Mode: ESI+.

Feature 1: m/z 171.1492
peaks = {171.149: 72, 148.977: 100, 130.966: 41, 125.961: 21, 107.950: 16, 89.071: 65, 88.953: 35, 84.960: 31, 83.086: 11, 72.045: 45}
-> Best ion formula, uncertain: C9H19N2O+. Much of the strong signal is not assigned to this ion. Eluted at 1.8 min.

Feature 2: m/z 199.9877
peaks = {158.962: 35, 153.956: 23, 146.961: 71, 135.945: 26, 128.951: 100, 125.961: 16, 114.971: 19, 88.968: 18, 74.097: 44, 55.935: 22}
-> Reads as inorganic or metal-containing ion. Estimated probability 0.80. Eluted at 1.8 min.

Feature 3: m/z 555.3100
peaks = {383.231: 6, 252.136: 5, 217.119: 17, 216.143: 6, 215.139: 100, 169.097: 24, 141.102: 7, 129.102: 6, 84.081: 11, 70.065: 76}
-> Fragments with one fitting formula: 169.097 C8H13N2O2+, 141.102 C7H13N2O+, 129.102 C6H13N2O+, 84.081 C5H10N+, 70.065 C4H8N+. Commonly read as 70.065 (proline immonium), though other structures fit. Eluted at 1.8 min.

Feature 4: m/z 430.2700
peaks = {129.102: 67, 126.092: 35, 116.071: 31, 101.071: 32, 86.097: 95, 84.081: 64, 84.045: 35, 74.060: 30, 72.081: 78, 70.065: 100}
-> Candidate ion formulas, none certain: C24H36N3O4+ (91% of fragment height). Top candidate: [M+H]+ of C24H35N3O4. Under C24H36N3O4+: fragments: 129.102 C6H13N2O+, 126.092 C7H12NO+, 116.071 C5H10NO2+, 101.071 C4H9N2O+, 86.097 C5H12N+, 84.081 C5H10N+, 84.045 C4H6NO+, 74.060 C3H8NO+, 72.081 C4H10N+, 70.065 C4H8N+. Eluted at 1.9 min.

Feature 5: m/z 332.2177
peaks = {201.123: (27, "C9H17N2O3+"), 187.144: (32, "C9H19N2O2+"), 173.129: (100, "C8H17N2O2+"), 129.102: (8, "C6H13N2O+"), 128.107: (8, "C7H14NO+"), 101.071: (20, "C4H9N2O+"), 86.096: (14, "C5H12N+"), 74.060: (10, "C3H8NO+"), 72.081: (20, "C4H10N+"), 70.065: (8, "C4H8N+")}
-> C15H30N3O5+; most likely C15H29N3O5 as [M+H]+. No structure assigned. Estimated probability 0.98. Eluted at 1.9 min.
Possible structures for C15H29N3O5 [M+H]+ (probability): Thr-Val-Ile, CCC(C)C(NC(=O)C(NC(=O)C(N)C(C)O)C(C)C)C(=O)O 0.19; Thr-Val-Leu, CC(C)CC(NC(=O)C(NC(=O)C(N)C(C)O)C(C)C)C(=O)O 0.17; something else 0.64

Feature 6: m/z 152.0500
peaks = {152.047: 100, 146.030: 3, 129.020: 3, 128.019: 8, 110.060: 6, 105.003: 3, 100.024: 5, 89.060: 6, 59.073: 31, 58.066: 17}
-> Fragments with one fitting formula: 89.060 C4H9O2+, 58.066 C3H8N+. Commonly read as 89.060 (polyethylene glycol unit), though other structures fit. Eluted at 1.9 min.

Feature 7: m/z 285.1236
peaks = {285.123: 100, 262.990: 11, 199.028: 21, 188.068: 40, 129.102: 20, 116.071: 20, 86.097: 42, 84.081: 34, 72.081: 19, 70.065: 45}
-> Best ion formula, uncertain: C16H17N2O3+. This scan alone may not settle the call. Eluted at 2.0 min.

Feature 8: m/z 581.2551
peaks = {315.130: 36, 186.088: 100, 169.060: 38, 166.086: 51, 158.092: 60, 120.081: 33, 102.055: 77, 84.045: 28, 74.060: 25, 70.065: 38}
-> Fragments with one fitting formula: 169.060 C7H9N2O3+, 158.092 C6H12N3O2+, 120.081 C8H10N+, 102.055 C4H8NO2+, 84.045 C4H6NO+, 74.060 C3H8NO+, 70.065 C4H8N+. Commonly read as 120.081 (phenylalanine immonium), 84.045 (glutamate or glutamine fragment), 70.065 (proline immonium), though other structures fit. Eluted at 2.0 min.

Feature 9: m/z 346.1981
peaks = {215.103: (17, "C9H15N2O4+"), 188.111: 5, 187.108: (100, "C8H15N2O3+"), 169.097: (7, "C8H13N2O2+"), 142.086: (12, "C7H12NO2+"), 132.102: (6, "C6H14NO2+"), 127.087: (11, "C6H11N2O+"), 88.039: 3, 86.097: (12, "C5H12N+"), 72.081: (27, "C4H10N+")}
-> Tentatively Asp-Val-Leu, CC(C)CC(NC(=O)C(NC(=O)C(N)CC(=O)O)C(C)C)C(=O)O or a related isomer (C15H27N3O6, [M+H]+). Estimated probability 0.51. Eluted at 2.0 min.
Possible structures for C15H27N3O6 [M+H]+ (probability): Asp-Val-Leu, CC(C)CC(NC(=O)C(NC(=O)C(N)CC(=O)O)C(C)C)C(=O)O 0.18; Asp-Val-Ile, CCC(C)C(NC(=O)C(NC(=O)C(N)CC(=O)O)C(C)C)C(=O)O 0.08; something else 0.74

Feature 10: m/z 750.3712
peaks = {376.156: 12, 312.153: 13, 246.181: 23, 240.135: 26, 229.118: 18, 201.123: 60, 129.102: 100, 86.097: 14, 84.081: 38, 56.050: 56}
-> Fragments with one fitting formula: 129.102 C6H13N2O+, 86.097 C5H12N+, 84.081 C5H10N+, 56.050 C3H6N+. Commonly read as 84.081 (lysine or pipecolate immonium), though other structures fit. Eluted at 2.1 min.

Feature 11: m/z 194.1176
peaks = {194.118: (100, "C11H16NO2+ (precursor)"), 136.047: 2, 135.044: (53, "C8H7O2+ loss of C3H9N"), 107.049: (2, "C7H7O+ loss of C4H9NO"), 89.060: 4, 58.066: (17, "C3H8N+")}
-> Tentatively (4-carboxyphenyl)methyl-trimethylazanium, C[N+](C)(C)Cc1ccc(C(=O)O)cc1 (C11H16NO2, [M]+). Estimated probability 0.58. Eluted at 2.1 min.
Possible structures for C11H16NO2 [M]+ (probability): (4-carboxyphenyl)methyl-trimethylazanium, C[N+](C)(C)Cc1ccc(C(=O)O)cc1 0.58; (3-carboxyphenyl)methyl-trimethylazanium, C[N+](C)(C)Cc1cccc(C(=O)O)c1 0.06; something else 0.36

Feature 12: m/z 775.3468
peaks = {456.210: (7, "C19H30N5O8+"), 403.185: (10, "C17H23N8O4+"), 303.136: 7, 302.134: (95, "C12H20N3O6+"), 213.087: (33, "C9H13N2O4+"), 211.072: (7, "C10H7N6+"), 185.092: (15, "C8H13N2O3+"), 171.076: (13, "C7H11N2O3+"), 86.096: (100, "C5H12N+"), 70.065: (70, "C4H8N+")}
-> C31H51N8O15+; most likely C31H50N8O15 as [M+H]+. No structure assigned. Estimated probability 0.80. Eluted at 2.2 min.

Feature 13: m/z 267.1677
peaks = {267.168: (100, "C12H24N2NaO3+ (precursor)"), 154.084: (24, "C6H13NNaO2+"), 129.102: (8, "C6H13N2O+"), 120.080: (5, "C8H10N+"), 110.071: 3, 86.097: (9, "C5H12N+"), 84.081: (10, "C5H10N+"), 72.081: (3, "C4H10N+"), 70.065: (4, "C4H8N+"), 60.045: (3, "C2H6NO+")}
-> Tentatively Leucylleucine, CC(C)CC(N)C(=O)NC(CC(C)C)C(=O)O or a related isomer (C12H24N2O3, [M+Na]+). Estimated probability 0.58. Eluted at 2.2 min.
Possible structures for C12H24N2O3 [M+Na]+ (probability): Isoleucylisoleucine, CCC(C)C(N)C(=O)NC(C(=O)O)C(C)CC 0.06; H-Ile-Leu-OH, CCC(C)C(N)C(=O)NC(CC(C)C)C(=O)O 0.04; Leucylleucine, CC(C)CC(N)C(=O)NC(CC(C)C)C(=O)O 0.04; something else 0.86

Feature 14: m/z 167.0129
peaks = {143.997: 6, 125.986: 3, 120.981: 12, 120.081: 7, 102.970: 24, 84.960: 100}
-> Reads as inorganic or metal-containing ion. Estimated probability 0.80. Eluted at 2.2 min.

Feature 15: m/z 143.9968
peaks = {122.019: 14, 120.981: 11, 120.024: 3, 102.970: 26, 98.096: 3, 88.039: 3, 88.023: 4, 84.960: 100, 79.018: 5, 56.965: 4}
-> Reads as inorganic or metal-containing ion. Estimated probability 0.80. Eluted at 2.2 min.

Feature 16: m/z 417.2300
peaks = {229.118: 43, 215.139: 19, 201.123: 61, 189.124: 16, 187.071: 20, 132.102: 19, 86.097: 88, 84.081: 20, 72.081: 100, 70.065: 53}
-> Fragments with one fitting formula: 132.102 C6H14NO2+, 86.097 C5H12N+, 84.081 C5H10N+, 72.081 C4H10N+, 70.065 C4H8N+. Commonly read as 86.097 (leucine or isoleucine immonium), 84.081 (lysine or pipecolate immonium), 70.065 (proline immonium), though other structures fit. Eluted at 2.2 min.

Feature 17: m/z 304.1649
peaks = {287.138: (61, "C16H19N2O3+ loss of NH3"), 205.097: (26, "C11H13N2O2+ loss of C5H9NO"), 188.071: (41, "C11H10NO2+"), 170.060: (22, "C11H8NO+"), 159.092: (100, "C10H11N2+"), 144.081: (42, "C10H10N+"), 132.081: (29, "C9H10N+"), 130.065: (17, "C9H8N+"), 72.081: (51, "C4H10N+"), 70.065: (10, "C4H8N+")}
-> Likely Val-trp, CC(C)C(N)C(=O)NC(Cc1c[nH]c2ccccc12)C(=O)O or a close isomer (C16H21N3O3, [M+H]+). Estimated probability 0.75. Eluted at 2.2 min.
Possible structures for C16H21N3O3 [M+H]+ (probability): Val-trp, CC(C)C(N)C(=O)NC(Cc1c[nH]c2ccccc12)C(=O)O 0.75; tryptophylvaline, CC(C)C(NC(=O)C(N)Cc1c[nH]c2ccccc12)C(=O)O 0.04; 2-(2-aminopentanoylamino)-3-(1H-indol-3-yl)propanoic acid, CCCC(N)C(=O)NC(Cc1c[nH]c2ccccc12)C(=O)O 0.03; something else 0.18

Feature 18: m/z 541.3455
peaks = {541.346: (76, "C24H45N8O6+ (precursor)"), 279.092: (12, "C20H11N2+"), 215.139: (54, "C10H19N2O3+"), 214.130: (53, "C8H16N5O2+"), 197.103: (81, "C8H13N4O2+"), 129.102: (19, "C6H13N2O+"), 86.097: (32, "C5H12N+"), 84.081: (19, "C5H10N+"), 72.081: (13, "C4H10N+"), 70.065: (100, "C4H8N+")}
-> Best ion formula, uncertain: C24H45N8O6+. Another ion of the same compound would help confirm this. Estimated probability 0.64. Eluted at 2.3 min.

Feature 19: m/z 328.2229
peaks = {328.223: (15, "C16H30N3O4+ (precursor)"), 216.142: 6, 215.139: (100, "C10H19N2O3+"), 211.144: (13, "C11H19N2O2+"), 183.149: (15, "C10H19N2O+"), 169.133: 3, 136.076: (39, "C8H10NO+"), 86.096: (20, "C5H12N+"), 72.081: 4, 70.065: (83, "C4H8N+")}
-> Tentatively Ile-Pro-Val, CCC(C)C(N)C(=O)N1CCCC1C(=O)NC(C(=O)O)C(C)C or a related isomer (C16H29N3O4, [M+H]+). Estimated probability 0.52. Eluted at 2.3 min.

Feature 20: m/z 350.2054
peaks = {350.205: (100, "C16H29N3NaO4+ (precursor)"), 251.136: (54, "C11H20N2NaO3+ loss of C5H9NO"), 233.126: (12, "C11H18N2NaO2+"), 154.084: (10, "C6H13NNaO2+"), 140.068: (13, "C5H11NNaO2+"), 138.053: (10, "C5H9NNaO2+"), 86.097: (14, "C5H12N+"), 84.081: (12, "C5H10N+"), 72.081: (9, "C4H10N+"), 70.065: (19, "C4H8N+")}
-> Tentatively Ile-Pro-Val, CCC(C)C(N)C(=O)N1CCCC1C(=O)NC(C(=O)O)C(C)C or a related isomer (C16H29N3O4, [M+Na]+). Another ion of the same compound would help confirm this. Estimated probability 0.51. Eluted at 2.3 min.

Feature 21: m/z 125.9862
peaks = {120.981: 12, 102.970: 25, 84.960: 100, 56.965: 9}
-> Reads as calcium adduct ion (CaC3H4NO2+). Estimated probability 0.65. Eluted at 2.3 min.

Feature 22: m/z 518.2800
peaks = {288.119: (36, "C11H18N3O6+"), 270.108: (56, "C11H16N3O5+"), 159.077: (29, "C6H11N2O3+"), 141.066: (100, "C6H9N2O2+"), 131.082: (24, "C5H11N2O2+"), 113.071: (19, "C5H9N2O+"), 102.055: (96, "C4H8NO2+"), 86.096: (59, "C5H12N+"), 72.081: (24, "C4H10N+"), 70.065: (22, "C4H8N+")}
-> Best ion formula, uncertain: C22H40N5O9+. This scan alone may not settle the call. Estimated probability 0.73. Eluted at 2.4 min.

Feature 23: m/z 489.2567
peaks = {243.134: (41, "C11H19N2O4+"), 229.118: (29, "C10H17N2O4+"), 183.113: (32, "C9H15N2O2+"), 129.102: (78, "C6H13N2O+"), 101.071: (31, "C4H9N2O+"), 86.097: (100, "C5H12N+"), 84.081: (45, "C5H10N+"), 84.045: (35, "C4H6NO+"), 72.081: (40, "C4H10N+"), 70.065: (51, "C4H8N+")}
-> Best ion formula, uncertain: C21H37N4O9+. This scan alone may not settle the call. Estimated probability 0.66. Eluted at 2.4 min.

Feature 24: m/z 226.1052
peaks = {226.105: (100, "C9H17NNaO4+ (precursor)"), 165.192: 3, 162.007: 11, 113.021: (41, "C3H6NaO3+"), 110.071: 4, 90.977: 6, 86.096: (4, "C5H12N+"), 84.960: 4, 84.044: (4, "C4H6NO+"), 83.943: 3}
-> Best ion formula, uncertain: C9H17NNaO4+. Estimated probability 0.68. Eluted at 2.5 min.

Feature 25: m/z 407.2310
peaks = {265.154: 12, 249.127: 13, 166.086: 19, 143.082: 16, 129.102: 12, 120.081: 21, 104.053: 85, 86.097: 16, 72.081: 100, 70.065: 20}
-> Fragments with one fitting formula: 166.086 C9H12NO2+, 143.082 C6H11N2O2+, 129.102 C6H13N2O+, 120.081 C8H10N+, 86.097 C5H12N+, 72.081 C4H10N+, 70.065 C4H8N+. Commonly read as 120.081 (phenylalanine immonium), 86.097 (leucine or isoleucine immonium), 70.065 (proline immonium), though other structures fit. Eluted at 2.6 min.

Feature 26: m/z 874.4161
peaks = {401.204: 66, 284.124: (30, "C12H18N3O5+"), 213.087: (69, "C9H13N2O4+"), 189.123: (7, "C8H17N2O3+"), 187.071: (11, "C7H11N2O4+"), 185.092: (26, "C8H13N2O3+"), 171.077: (12, "C7H11N2O3+"), 159.077: (9, "C6H11N2O3+"), 86.097: (100, "C5H12N+"), 70.065: (79, "C4H8N+")}
-> C36H60N9O16+; most likely C36H59N9O16 as [M+H]+. No structure assigned. Estimated probability 0.72. Eluted at 2.6 min.

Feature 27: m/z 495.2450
peaks = {235.107: (13, "C12H15N2O3+"), 166.086: (13, "C9H12NO2+"), 129.102: (30, "C6H13N2O+"), 120.081: (23, "C8H10N+"), 86.097: (100, "C5H12N+"), 84.081: (35, "C5H10N+"), 84.044: (24, "C4H6NO+"), 74.060: (13, "C3H8NO+"), 72.081: (39, "C4H10N+"), 70.065: (88, "C4H8N+")}
-> Best ion formula, uncertain: C23H35N4O8+. Estimated probability 0.56. Eluted at 2.6 min.

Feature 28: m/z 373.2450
peaks = {215.139: (14, "C10H19N2O3+"), 197.129: (23, "C10H17N2O2+"), 196.145: (15, "C10H18N3O+"), 132.102: (42, "C6H14NO2+"), 129.102: (23, "C6H13N2O+"), 86.097: (100, "C5H12N+"), 84.081: (27, "C5H10N+"), 84.045: (15, "C4H6NO+"), 72.081: (21, "C4H10N+"), 70.065: (32, "C4H8N+")}
-> Tentatively Gln-Leu-Ile, CCC(C)C(NC(=O)C(CC(C)C)NC(=O)C(N)CCC(N)=O)C(=O)O or a related isomer (C17H32N4O5, [M+H]+). Estimated probability 0.52. Eluted at 2.6 min.
Possible structures for C17H32N4O5 [M+H]+ (probability): Gln-Ile-Leu, CCC(C)C(NC(=O)C(N)CCC(N)=O)C(=O)NC(CC(C)C)C(=O)O 0.08; Gln-Leu-Ile, CCC(C)C(NC(=O)C(CC(C)C)NC(=O)C(N)CCC(N)=O)C(=O)O 0.05; Gln-Leu-Leu, CC(C)CC(NC(=O)C(CC(C)C)NC(=O)C(N)CCC(N)=O)C(=O)O 0.05; something else 0.82

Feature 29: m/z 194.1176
peaks = {194.118: (100, "C11H16NO2+ (precursor)"), 136.047: 2, 135.044: (54, "C8H7O2+ loss of C3H9N"), 107.049: (3, "C7H7O+ loss of C4H9NO"), 89.060: 4, 58.066: (16, "C3H8N+")}
-> Tentatively (4-carboxyphenyl)methyl-trimethylazanium, C[N+](C)(C)Cc1ccc(C(=O)O)cc1 (C11H16NO2, [M]+). Estimated probability 0.58. Eluted at 2.6 min.
Possible structures for C11H16NO2 [M]+ (probability): (4-carboxyphenyl)methyl-trimethylazanium, C[N+](C)(C)Cc1ccc(C(=O)O)cc1 0.58; (3-carboxyphenyl)methyl-trimethylazanium, C[N+](C)(C)Cc1cccc(C(=O)O)c1 0.06; something else 0.36

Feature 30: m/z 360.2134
peaks = {229.118: (13, "C10H17N2O4+"), 217.134: (10, "C13H17N2O+"), 213.124: (17, "C10H17N2O3+"), 201.123: (100, "C9H17N2O3+"), 183.113: (9, "C9H15N2O2+"), 156.102: (10, "C8H14NO2+"), 141.102: (8, "C7H13N2O+"), 120.081: (13, "C8H10N+"), 86.097: (53, "C5H12N+"), 70.065: (30, "C4H8N+")}
-> Tentatively Asp-Ile-Ile, CCC(C)C(NC(=O)C(NC(=O)C(N)CC(=O)O)C(C)CC)C(=O)O or a related isomer (C16H29N3O6, [M+H]+). Estimated probability 0.51. Eluted at 2.6 min.

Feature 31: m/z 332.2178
peaks = {219.134: 4, 201.123: (23, "C9H17N2O3+"), 174.132: 5, 173.129: (100, "C8H17N2O2+"), 132.102: (6, "C6H14NO2+"), 128.107: (4, "C7H14NO+"), 87.055: (8, "C3H7N2O+"), 86.097: (45, "C5H12N+"), 84.081: 2, 60.045: (6, "C2H6NO+")}
-> Tentatively Ser-Ile-Leu, CCC(C)C(NC(=O)C(N)CO)C(=O)NC(CC(C)C)C(=O)O or a related isomer (C15H29N3O5, [M+H]+). Estimated probability 0.51. Eluted at 2.7 min.
Possible structures for C15H29N3O5 [M+H]+ (probability): Ser-Ile-Ile, CCC(C)C(NC(=O)C(NC(=O)C(N)CO)C(C)CC)C(=O)O 0.16; Ser-Ile-Leu, CCC(C)C(NC(=O)C(N)CO)C(=O)NC(CC(C)C)C(=O)O 0.10; Ser-Leu-Leu, CC(C)CC(NC(=O)C(CC(C)C)NC(=O)C(N)CO)C(=O)O 0.04; Ser-Leu-Ile, CCC(C)C(NC(=O)C(CC(C)C)NC(=O)C(N)CO)C(=O)O 0.04; something else 0.66

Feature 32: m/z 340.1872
peaks = {197.129: (18, "C10H17N2O2+"), 129.066: (6, "C5H9N2O2+"), 117.074: 3, 116.071: (100, "C5H10NO2+"), 86.097: (10, "C5H12N+"), 84.045: (5, "C4H6NO+"), 70.065: (20, "C4H8N+")}
-> Tentatively CCC(C)C(NC(=O)C1CCC(=O)N1)C(=O)N1CCCC1C(=O)O or a related isomer (C16H25N3O5, [M+H]+). Estimated probability 0.60. Eluted at 2.7 min.
Possible structures for C16H25N3O5 [M+H]+ (probability): CCC(C)C(NC(=O)C1CCC(=O)N1)C(=O)N1CCCC1C(=O)O 0.60; CC(C)CC(NC(=O)C1CCC(=O)N1)C(=O)N1CCCC1C(=O)O 0.11; something else 0.29

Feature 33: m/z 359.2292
peaks = {229.118: (19, "C10H17N2O4+"), 201.123: (100, "C9H17N2O3+"), 200.139: (7, "C9H18N3O2+"), 183.113: (13, "C9H15N2O2+"), 141.102: (7, "C7H13N2O+"), 132.102: (12, "C6H14NO2+"), 129.102: (6, "C6H13N2O+"), 86.097: (82, "C5H12N+"), 84.081: (8, "C5H10N+"), 70.065: (18, "C4H8N+")}
-> Tentatively Asn-Ile-Leu, CCC(C)C(NC(=O)C(N)CC(N)=O)C(=O)NC(CC(C)C)C(=O)O or a related isomer (C16H30N4O5, [M+H]+). Estimated probability 0.52. Eluted at 2.7 min.

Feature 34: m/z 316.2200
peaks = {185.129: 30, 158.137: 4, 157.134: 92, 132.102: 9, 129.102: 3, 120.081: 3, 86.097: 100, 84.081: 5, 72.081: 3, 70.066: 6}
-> Fragments with one fitting formula: 132.102 C6H14NO2+, 86.097 C5H12N+, 70.066 C4H8N+. Commonly read as 86.097 (leucine or isoleucine immonium), though other structures fit. Eluted at 2.7 min.

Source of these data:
Species: Homo sapiens
Instrument: Q Exactive
Preparation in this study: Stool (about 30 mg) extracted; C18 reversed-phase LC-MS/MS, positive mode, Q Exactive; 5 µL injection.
Run details: method: C18 reversed-phase, positive mode, Q Exactive; clinical group: inflammatory bowel disease; material: feces
Title: SEED - Hyperbaric
